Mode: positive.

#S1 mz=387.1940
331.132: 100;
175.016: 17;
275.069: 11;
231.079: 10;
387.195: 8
Precursor loses C4H8 to 331.132. Candidate ion formulas, none certain: C19H32O6P+ (score 0.34, explains 100%). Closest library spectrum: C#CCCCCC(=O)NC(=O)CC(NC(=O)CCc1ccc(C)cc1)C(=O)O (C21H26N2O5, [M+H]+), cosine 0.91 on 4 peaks; too weak to name it. RT = 4.8 min

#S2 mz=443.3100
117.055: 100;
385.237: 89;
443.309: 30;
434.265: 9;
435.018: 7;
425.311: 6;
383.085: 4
Fragments with one fitting formula: 117.055 C5H9O3+. Candidate ion formulas, none certain: C23H43N2O6+ (score 0.32, explains 58%). RT = 4.7 min

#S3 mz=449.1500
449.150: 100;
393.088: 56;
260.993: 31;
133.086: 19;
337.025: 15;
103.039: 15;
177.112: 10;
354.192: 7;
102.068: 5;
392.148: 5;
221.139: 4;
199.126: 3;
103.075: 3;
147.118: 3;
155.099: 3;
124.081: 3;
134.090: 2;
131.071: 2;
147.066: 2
Precursor loses C4H8 to 393.088. Fragments with one fitting formula: 147.118 C11H15+, 103.039 C4H7O3+. RT = 4.7 min

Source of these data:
Acquired on: LTQ Velos ETD
Run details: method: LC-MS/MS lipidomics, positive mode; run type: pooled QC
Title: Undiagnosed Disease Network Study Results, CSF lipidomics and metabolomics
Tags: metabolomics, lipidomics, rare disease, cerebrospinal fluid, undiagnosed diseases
